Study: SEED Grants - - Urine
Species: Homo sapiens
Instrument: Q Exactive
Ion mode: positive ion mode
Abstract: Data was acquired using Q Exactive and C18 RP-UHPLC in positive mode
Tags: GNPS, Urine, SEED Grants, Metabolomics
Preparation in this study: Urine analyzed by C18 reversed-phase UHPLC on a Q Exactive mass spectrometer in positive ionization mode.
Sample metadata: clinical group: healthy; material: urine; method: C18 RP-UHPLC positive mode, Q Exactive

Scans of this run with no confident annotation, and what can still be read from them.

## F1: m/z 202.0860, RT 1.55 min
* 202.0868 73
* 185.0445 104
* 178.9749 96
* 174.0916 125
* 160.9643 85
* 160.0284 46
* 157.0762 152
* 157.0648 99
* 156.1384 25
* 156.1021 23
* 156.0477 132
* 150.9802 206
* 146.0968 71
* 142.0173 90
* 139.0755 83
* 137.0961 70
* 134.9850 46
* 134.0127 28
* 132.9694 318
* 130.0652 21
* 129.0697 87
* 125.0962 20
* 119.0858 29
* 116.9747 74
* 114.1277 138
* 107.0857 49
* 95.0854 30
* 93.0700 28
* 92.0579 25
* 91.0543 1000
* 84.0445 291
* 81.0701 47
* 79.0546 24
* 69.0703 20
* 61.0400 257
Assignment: Best ion formula, uncertain: C12H12NO2+.
Fragment ions: 81.0701 C6H9+ | 84.0445 C4H6NO+ | 91.0543 C7H7+ | 129.0697 C10H9+ | 146.0968 C10H12N+ | 157.0648 C11H9O+ | 174.0916 C11H12NO+ | 202.0868 C12H12NO2+ (precursor)

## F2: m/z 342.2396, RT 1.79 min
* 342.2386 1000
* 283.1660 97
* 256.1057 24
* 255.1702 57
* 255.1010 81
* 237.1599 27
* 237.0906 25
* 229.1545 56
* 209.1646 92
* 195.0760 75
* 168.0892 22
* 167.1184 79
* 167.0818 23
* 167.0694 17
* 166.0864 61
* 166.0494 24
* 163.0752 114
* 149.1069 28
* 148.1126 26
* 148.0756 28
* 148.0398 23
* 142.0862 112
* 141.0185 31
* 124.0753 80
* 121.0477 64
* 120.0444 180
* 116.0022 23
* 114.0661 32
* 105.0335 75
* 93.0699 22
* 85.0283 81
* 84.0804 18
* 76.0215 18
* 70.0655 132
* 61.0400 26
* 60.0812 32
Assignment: Neutral losses: C3H9N to 283.1660. Low-mass fragments fit 167.1184 C9H15N2O+, 167.0818 C8H11N2O2+, 149.1069 C9H13N2+, 148.1126 C10H14N+, 142.0862 C7H12NO2+, 141.0185 C6H5O4+, 124.0753 C7H10NO+, 114.0661 C4H8N3O+, 93.0699 C7H9+, 85.0283 C4H5O2+, 84.0804 C5H10N+, 70.0655 C4H8N+, 60.0812 C3H10N+. Possible markers: 85.0283 (the acylcarnitine marker), 70.0655 (proline immonium). Formula: undetermined. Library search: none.

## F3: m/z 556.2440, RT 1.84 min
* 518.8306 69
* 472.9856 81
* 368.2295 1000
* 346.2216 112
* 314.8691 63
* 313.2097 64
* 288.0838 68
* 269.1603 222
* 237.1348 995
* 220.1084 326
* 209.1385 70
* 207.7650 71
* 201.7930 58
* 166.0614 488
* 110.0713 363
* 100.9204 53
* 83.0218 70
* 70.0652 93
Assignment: Low-mass fragments fit 110.0713 C5H8N3+, 70.0652 C4H8N+. Possible markers: 110.0713 (histidine immonium). Formula: undetermined. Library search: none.

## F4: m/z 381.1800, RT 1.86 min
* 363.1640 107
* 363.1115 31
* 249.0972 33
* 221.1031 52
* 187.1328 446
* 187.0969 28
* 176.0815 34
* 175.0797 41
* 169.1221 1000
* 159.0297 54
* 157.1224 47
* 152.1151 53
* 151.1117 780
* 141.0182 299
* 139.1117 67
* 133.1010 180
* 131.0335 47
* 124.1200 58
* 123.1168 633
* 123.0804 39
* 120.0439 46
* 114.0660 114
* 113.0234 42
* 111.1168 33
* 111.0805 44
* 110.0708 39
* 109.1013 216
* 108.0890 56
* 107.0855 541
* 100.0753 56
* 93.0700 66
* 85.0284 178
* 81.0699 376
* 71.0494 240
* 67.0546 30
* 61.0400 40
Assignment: Candidate ion formulas, none certain: C22H25N2O4+ 0.65. The first would be C22H24N2O4 as [M+H]+. If C22H25N2O4+: assigned ions: 187.1328 C10H19O3+, 169.1221 C10H17O2+, 157.1224 C9H17O2+, 151.1117 C10H15O+, 141.0182 C6H5O4+, 139.1117 C9H15O+, 133.1010 C10H13+, 131.0335 C5H7O4+, 123.1168 C9H15+, 120.0439 C7H6NO+, 113.0234 C5H5O3+, 111.0805 C7H11O+, 109.1013 C8H13+, 107.0855 C8H11+, 100.0753 C5H10NO+, 93.0700 C7H9+, 85.0284 C4H5O2+, 81.0699 C6H9+, 71.0494 C4H7O+. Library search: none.

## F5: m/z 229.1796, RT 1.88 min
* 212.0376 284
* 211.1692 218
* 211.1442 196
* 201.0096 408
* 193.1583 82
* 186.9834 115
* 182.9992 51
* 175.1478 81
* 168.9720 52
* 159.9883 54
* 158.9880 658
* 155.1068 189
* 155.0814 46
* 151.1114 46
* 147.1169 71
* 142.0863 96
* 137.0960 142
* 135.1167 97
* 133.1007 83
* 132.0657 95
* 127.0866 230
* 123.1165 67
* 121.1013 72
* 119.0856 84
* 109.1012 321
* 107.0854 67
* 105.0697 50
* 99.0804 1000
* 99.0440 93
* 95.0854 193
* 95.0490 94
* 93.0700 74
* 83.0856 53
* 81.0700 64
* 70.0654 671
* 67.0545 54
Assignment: Neutral losses: H2O to 211.1692. Low-mass fragments fit 155.1068 C9H15O2+, 123.1165 C9H15+, 109.1012 C8H13+, 99.0804 C6H11O+, 99.0440 C5H7O2+, 95.0854 C7H11+, 83.0856 C6H11+, 81.0700 C6H9+, 67.0545 C5H7+. Formula: undetermined. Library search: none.

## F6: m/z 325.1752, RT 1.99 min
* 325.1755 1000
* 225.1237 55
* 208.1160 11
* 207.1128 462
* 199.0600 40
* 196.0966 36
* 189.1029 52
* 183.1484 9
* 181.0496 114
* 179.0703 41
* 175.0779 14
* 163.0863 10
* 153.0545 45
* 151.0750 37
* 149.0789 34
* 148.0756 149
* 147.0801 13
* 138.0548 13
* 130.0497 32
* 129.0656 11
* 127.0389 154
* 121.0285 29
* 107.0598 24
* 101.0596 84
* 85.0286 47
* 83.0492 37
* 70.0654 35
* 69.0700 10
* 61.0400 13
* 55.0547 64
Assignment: Best ion formula, uncertain: C16H25N2O5+. The call may need more than this one scan.
Fragment ions: 55.0547 C4H7+ | 70.0654 C4H8N+ | 83.0492 C5H7O+ | 85.0286 C4H5O2+ | 101.0596 C5H9O2+ | 107.0598 C6H7N2+ | 121.0285 C7H5O2+ | 127.0389 C6H7O3+ | 130.0497 C5H8NO3+ | 148.0756 C9H10NO+ | 151.0750 C9H11O2+ | 153.0545 C8H9O3+ | 179.0703 C10H11O3+ | 181.0496 C9H9O4+ | 189.1029 C11H13N2O+ | 196.0966 C10H14NO3+ | 199.0600 C9H11O5+ | 207.1128 C11H15N2O2+ | 225.1237 C11H17N2O3+ | 325.1755 C16H25N2O5+ (precursor)

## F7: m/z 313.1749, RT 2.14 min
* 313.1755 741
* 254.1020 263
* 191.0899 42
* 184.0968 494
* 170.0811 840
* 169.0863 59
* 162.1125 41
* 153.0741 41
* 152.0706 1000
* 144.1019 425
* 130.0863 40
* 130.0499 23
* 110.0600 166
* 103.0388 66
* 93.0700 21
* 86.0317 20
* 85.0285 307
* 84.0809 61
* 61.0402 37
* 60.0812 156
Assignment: Neutral losses: C3H9N to 254.1020. Low-mass fragments fit 170.0811 C8H12NO3+, 169.0863 C9H13O3+, 152.0706 C8H10NO2+, 144.1019 C7H14NO2+, 110.0600 C6H8NO+, 103.0388 C4H7O3+, 85.0285 C4H5O2+, 84.0809 C5H10N+, 60.0812 C3H10N+. Possible markers: 85.0285 (the acylcarnitine marker). Candidate ion formulas, none certain: C15H25N2O5+ 0.50. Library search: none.

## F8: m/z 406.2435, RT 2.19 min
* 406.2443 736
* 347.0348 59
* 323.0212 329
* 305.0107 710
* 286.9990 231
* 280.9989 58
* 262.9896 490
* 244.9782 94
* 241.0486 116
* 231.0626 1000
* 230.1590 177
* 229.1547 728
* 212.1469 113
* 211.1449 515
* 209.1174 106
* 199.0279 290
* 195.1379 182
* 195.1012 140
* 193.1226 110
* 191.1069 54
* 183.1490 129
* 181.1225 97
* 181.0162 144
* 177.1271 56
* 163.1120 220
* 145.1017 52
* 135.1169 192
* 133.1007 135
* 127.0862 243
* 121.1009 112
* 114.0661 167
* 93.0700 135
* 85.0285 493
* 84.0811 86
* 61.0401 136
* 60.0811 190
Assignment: Low-mass fragments fit 163.1120 C11H15O+, 145.1017 C11H13+, 135.1169 C10H15+, 133.1007 C10H13+, 127.0862 C6H11N2O+, 121.1009 C9H13+, 114.0661 C4H8N3O+, 93.0700 C7H9+, 85.0285 C4H5O2+, 84.0811 C5H10N+, 60.0811 C3H10N+. Possible markers: 85.0285 (the acylcarnitine marker). Formula: undetermined. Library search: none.

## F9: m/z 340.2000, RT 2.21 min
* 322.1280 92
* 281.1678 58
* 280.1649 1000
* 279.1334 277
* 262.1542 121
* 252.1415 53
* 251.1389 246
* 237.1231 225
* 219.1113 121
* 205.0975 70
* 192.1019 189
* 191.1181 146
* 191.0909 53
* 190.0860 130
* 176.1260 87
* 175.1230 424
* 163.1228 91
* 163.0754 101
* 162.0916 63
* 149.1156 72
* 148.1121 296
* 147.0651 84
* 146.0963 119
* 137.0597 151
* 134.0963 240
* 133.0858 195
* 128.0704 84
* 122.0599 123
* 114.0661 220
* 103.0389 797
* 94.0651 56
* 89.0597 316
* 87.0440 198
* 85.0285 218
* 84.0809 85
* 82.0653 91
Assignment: Neutral losses: C6H6 to 262.1542. Low-mass fragments fit 163.1228 C10H15N2+, 148.1121 C10H14N+, 147.0651 C6H11O4+, 146.0963 C10H12N+, 134.0963 C9H12N+, 133.0858 C6H13O3+, 128.0704 C6H10NO2+, 122.0599 C7H8NO+, 114.0661 C4H8N3O+, 103.0389 C4H7O3+, 94.0651 C6H8N+, 89.0597 C4H9O2+, 87.0440 C4H7O2+, 85.0285 C4H5O2+, 84.0809 C5H10N+, 82.0653 C5H8N+. Possible markers: 133.0858 (polyethylene glycol unit), 89.0597 (polyethylene glycol unit). Formula: undetermined. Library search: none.

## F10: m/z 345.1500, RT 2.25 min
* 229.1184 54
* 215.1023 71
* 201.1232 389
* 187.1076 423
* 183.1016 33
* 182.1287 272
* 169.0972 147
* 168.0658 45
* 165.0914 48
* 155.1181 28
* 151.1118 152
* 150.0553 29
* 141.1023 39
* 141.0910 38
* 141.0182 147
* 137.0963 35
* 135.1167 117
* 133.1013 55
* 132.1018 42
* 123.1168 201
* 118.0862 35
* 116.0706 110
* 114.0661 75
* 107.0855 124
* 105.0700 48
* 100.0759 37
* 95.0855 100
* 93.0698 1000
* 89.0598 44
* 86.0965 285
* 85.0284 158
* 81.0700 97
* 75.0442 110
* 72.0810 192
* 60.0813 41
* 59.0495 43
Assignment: Low-mass fragments fit 151.1118 C10H15O+, 141.0182 C6H5O4+, 135.1167 C10H15+, 133.1013 C10H13+, 123.1168 C9H15+, 116.0706 C5H10NO2+, 114.0661 C4H8N3O+, 107.0855 C8H11+, 95.0855 C7H11+, 93.0698 C7H9+, 86.0965 C5H12N+, 85.0284 C4H5O2+, 81.0700 C6H9+, 75.0442 C3H7O2+, 72.0810 C4H10N+. Possible markers: 86.0965 (leucine or isoleucine immonium), 85.0284 (the acylcarnitine marker). Formula: undetermined. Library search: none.

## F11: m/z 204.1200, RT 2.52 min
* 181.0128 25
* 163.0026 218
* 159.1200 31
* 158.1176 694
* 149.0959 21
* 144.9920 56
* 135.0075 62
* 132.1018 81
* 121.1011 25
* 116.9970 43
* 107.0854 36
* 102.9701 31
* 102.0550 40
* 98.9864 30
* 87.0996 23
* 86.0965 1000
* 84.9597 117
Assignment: Low-mass fragments fit 132.1018 C6H14NO2+. Formula: undetermined. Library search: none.

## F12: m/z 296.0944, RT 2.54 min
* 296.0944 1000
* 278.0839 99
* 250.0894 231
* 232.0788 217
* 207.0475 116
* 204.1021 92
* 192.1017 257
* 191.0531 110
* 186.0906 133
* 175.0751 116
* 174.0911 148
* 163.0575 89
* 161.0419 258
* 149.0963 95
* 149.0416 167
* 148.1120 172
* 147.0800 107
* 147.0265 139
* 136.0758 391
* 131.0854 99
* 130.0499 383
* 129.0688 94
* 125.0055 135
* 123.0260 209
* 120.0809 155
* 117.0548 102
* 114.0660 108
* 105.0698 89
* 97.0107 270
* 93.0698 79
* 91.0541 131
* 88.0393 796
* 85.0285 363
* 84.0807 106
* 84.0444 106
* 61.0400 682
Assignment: Best ion formula, uncertain: C14H18NO4S+.
Fragment ions: 84.0444 C4H6NO+ | 84.0807 C5H10N+ | 85.0285 C4H5O2+ | 88.0393 C3H6NO2+ | 91.0541 C7H7+ | 93.0698 C7H9+ | 97.0107 C5H5S+ | 105.0698 C8H9+ | 117.0548 C5H9O3+ | 120.0809 C8H10N+ | 123.0260 C7H7S+ | 125.0055 C6H5OS+ | 130.0499 C5H8NO3+ | 131.0854 C10H11+ | 136.0758 C8H10NO+ | 147.0265 C9H7S+ | 147.0800 C10H11O+ | 148.1120 C10H14N+ | 149.0416 C9H9S+ | 149.0963 C10H13O+ | 161.0419 C10H9S+ | 163.0575 C10H11S+ | 174.0911 C11H12NO+ | 175.0751 C11H11O2+ | 186.0906 C12H12NO+ | 191.0531 C11H11OS+ | 192.1017 C11H14NO2+ | 204.1021 C12H14NO2+ | 207.0475 C11H11O2S+ | 232.0788 C13H14NOS+ | 250.0894 C13H16NO2S+ | 278.0839 C14H16NO3S+ | 296.0944 C14H18NO4S+ (precursor)

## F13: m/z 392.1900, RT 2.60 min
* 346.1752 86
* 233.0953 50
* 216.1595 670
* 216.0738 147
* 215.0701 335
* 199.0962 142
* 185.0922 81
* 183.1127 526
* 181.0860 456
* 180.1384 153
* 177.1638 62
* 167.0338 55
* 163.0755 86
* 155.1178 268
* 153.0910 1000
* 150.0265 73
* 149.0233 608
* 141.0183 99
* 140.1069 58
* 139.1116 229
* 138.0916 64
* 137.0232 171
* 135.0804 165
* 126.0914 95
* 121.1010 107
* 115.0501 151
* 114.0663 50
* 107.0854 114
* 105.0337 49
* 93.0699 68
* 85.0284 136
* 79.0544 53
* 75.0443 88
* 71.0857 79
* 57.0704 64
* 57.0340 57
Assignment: Neutral losses: C6H8O6 to 216.1595. Low-mass fragments fit 155.1178 C8H15N2O+, 141.0183 C6H5O4+, 140.1069 C8H14NO+, 139.1116 C9H15O+, 138.0916 C8H12NO+, 135.0804 C9H11O+, 126.0914 C7H12NO+, 121.1010 C9H13+, 115.0501 C4H7N2O2+, 114.0663 C4H8N3O+, 107.0854 C8H11+, 93.0699 C7H9+, 85.0284 C4H5O2+, 79.0544 C6H7+, 75.0443 C3H7O2+, 71.0857 C5H11+, 57.0704 C4H9+, 57.0340 C3H5O+. Formula: undetermined. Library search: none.

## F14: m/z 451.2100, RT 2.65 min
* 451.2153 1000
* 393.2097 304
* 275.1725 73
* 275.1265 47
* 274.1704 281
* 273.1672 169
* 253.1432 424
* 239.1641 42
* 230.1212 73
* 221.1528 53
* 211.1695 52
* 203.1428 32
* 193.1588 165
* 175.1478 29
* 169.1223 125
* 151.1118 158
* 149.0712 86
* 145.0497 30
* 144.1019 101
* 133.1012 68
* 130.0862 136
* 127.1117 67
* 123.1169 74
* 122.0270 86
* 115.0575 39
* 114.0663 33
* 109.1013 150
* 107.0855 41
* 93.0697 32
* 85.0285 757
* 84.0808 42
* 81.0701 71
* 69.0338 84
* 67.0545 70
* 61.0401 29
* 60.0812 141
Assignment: Low-mass fragments fit 169.1223 C10H17O2+, 151.1118 C10H15O+, 144.1019 C7H14NO2+, 133.1012 C10H13+, 130.0862 C6H12NO2+, 127.1117 C8H15O+, 123.1169 C9H15+, 109.1013 C8H13+, 107.0855 C8H11+, 85.0285 C4H5O2+, 84.0808 C5H10N+, 81.0701 C6H9+, 69.0338 C4H5O+, 67.0545 C5H7+, 60.0812 C3H10N+. Possible markers: 85.0285 (the acylcarnitine marker). Formula: undetermined. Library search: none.

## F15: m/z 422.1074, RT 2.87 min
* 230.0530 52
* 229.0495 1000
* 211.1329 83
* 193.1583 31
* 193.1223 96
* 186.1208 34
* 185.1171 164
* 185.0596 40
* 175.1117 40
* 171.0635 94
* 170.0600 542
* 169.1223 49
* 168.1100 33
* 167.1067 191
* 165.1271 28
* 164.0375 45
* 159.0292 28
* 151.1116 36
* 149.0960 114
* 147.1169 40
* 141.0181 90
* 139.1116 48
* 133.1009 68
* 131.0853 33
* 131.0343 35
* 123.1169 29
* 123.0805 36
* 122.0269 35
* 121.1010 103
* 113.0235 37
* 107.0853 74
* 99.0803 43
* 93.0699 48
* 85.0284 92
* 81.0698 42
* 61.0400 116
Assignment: Low-mass fragments fit 149.0960 C10H13O+, 133.1009 C10H13+, 121.1010 C9H13+, 107.0853 C8H11+, 85.0284 C4H5O2+. Candidate ion formulas, none certain: C20H19ClF2N3O3+ 0.18. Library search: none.

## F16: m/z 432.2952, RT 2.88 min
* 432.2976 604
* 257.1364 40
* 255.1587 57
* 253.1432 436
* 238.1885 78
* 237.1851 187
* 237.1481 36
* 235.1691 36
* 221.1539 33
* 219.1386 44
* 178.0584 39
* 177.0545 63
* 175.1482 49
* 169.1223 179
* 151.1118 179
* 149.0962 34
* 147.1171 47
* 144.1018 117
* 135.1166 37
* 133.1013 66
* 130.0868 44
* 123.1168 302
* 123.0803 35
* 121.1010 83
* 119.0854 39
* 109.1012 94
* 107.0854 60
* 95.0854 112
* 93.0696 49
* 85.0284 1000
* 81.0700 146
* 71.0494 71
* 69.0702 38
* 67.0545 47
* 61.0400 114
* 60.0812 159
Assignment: A weak lead: CAR 15:1;O3, C22H41NO7, [M+H]+.
Fragment ions: 60.0812 C3H10N+ | 67.0545 C5H7+ | 71.0494 C4H7O+ | 81.0700 C6H9+ | 85.0284 C4H5O2+ | 93.0696 C7H9+ | 95.0854 C7H11+ | 107.0854 C8H11+ | 109.1012 C8H13+ | 121.1010 C9H13+ | 123.1168 C9H15+ | 130.0868 C6H12NO2+ | 133.1013 C10H13+ | 144.1018 C7H14NO2+ | 147.1171 C11H15+ | 151.1118 C10H15O+ | 169.1223 C10H17O2+ | 175.1482 C13H19+ | 177.0545 C10H9O3+ | 219.1386 C14H19O2+ | 237.1851 C15H25O2+ | 255.1587 C14H23O4+ | 432.2976 C22H42NO7+ (precursor)
